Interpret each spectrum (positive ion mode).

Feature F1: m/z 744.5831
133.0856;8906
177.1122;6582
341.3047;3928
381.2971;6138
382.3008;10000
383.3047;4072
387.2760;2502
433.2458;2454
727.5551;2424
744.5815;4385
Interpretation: Best ion formula, uncertain: C38H82NO12+. Eluted at 10.3 min.
Peak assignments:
- m/z 744.5815 C38H82NO12+ precursor
- m/z 727.5551 C38H79O12+
- m/z 387.2760 C21H39O6+
- m/z 381.2971 C23H41O4+
- m/z 341.3047 C21H41O3+
- m/z 177.1122 C8H17O4+
- m/z 133.0856 C6H13O3+

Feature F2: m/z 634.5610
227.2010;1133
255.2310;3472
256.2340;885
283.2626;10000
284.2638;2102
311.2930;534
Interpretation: Best ion formula, uncertain: C36H76NO7+. Eluted at 13.3 min.
Peak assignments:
- m/z 311.2930 C20H39O2+
- m/z 283.2626 C18H35O2+
- m/z 255.2310 C16H31O2+
- m/z 227.2010 C14H27O2+
Structure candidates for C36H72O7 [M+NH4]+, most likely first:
- CCCCCCCCCCCCCCCC(=O)OCCOCCOCCOCCOCCOCCCCCCCCCC: 0.42
- not listed: 0.58

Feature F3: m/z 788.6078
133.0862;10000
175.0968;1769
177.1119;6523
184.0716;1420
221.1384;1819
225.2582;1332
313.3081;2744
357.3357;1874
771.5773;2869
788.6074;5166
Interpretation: Tentatively CCCCCCCCCCCCCCCCOCCOCCOCCOCCOCCOCCOCCOCCOCCOCCOCCOCCO or a related isomer (C40H82O13, [M+NH4]+). Eluted at 10.2 min.
Peak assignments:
- m/z 788.6074 C40H86NO13+ precursor
- m/z 771.5773 C40H83O13+
- m/z 357.3357 C22H45O3+
- m/z 313.3081 C20H41O2+
- m/z 225.2582 C16H33+
- m/z 221.1384 C10H21O5+
- m/z 177.1119 C8H17O4+
- m/z 175.0968 C8H15O4+
- m/z 133.0862 C6H13O3+
Structure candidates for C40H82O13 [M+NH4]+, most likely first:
- CCCCCCCCCCCCCCCCOCCOCCOCCOCCOCCOCCOCCOCCOCCOCCOCCOCCO: 0.35
- CCCCCCCCCCCCC(CC)COCCOCCOCCOCCOCCOCCOCCOCCOCCOCCOCCOCCO: 0.03
- not listed: 0.62

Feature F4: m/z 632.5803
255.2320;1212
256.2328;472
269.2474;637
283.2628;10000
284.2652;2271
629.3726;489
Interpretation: Best ion formula, uncertain: C37H78NO6+. Eluted at 12.6 min.
Peak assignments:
- m/z 283.2628 C18H35O2+
- m/z 269.2474 C17H33O2+
- m/z 255.2320 C16H31O2+
Structure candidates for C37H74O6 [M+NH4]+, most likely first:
- CCCCCCCCCCCCCCCC(=O)OCCOCCOCCOCCOCCCCCCCCCCCCC: 0.27
- not listed: 0.73

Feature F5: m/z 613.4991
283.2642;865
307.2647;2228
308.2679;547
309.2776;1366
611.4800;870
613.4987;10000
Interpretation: Candidate ion formulas, none certain: C43H65O2+ 0.27. Eluted at 12.9 min.

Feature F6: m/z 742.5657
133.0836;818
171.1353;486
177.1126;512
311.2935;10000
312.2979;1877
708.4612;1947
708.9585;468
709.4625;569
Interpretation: Best ion formula, uncertain: C38H80NO12+. Another ion of the same compound would help confirm this. Eluted at 10.7 min.
Peak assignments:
- m/z 311.2935 C20H39O2+
- m/z 177.1126 C8H17O4+

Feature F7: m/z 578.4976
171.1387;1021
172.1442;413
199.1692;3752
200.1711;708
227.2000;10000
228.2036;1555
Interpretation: Candidate ion formulas, none certain: C32H68NO7+ 0.85. Assuming C32H68NO7+: peaks explained: 227.2000 C14H27O2+, 199.1692 C12H23O2+, 171.1387 C10H19O2+. Eluted at 12.1 min.

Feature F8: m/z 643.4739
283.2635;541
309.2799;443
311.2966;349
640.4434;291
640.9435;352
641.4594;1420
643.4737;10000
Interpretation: Candidate ion formulas, none certain: C43H63O4+ 0.10. Eluted at 11.5 min.

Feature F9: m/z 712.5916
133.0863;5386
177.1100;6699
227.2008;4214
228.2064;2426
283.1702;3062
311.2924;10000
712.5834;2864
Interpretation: Candidate ion formulas, none certain: C45H78NO5+ 0.19. Eluted at 12.0 min.

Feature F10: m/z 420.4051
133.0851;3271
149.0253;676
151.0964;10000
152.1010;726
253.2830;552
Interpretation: Ion C24H54NO4+, likely [M+NH4]+ of C24H50O4; structure open. Class: Organooxygen compounds. Eluted at 11.4 min.
Peak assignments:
- m/z 151.0964 C6H15O4+
Structure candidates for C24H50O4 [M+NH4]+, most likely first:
- 2-[2-(2-octadecoxyethoxy)ethoxy]ethanol, CCCCCCCCCCCCCCCCCCOCCOCCOCCO: 0.38
- not listed: 0.62

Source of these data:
Source given for the study: Homo sapiens
Mass spectrometer: maXis
Material: child mattress dust
Health: no asthma
Data set: Mattress Dust
Keywords: asthma
MassIVE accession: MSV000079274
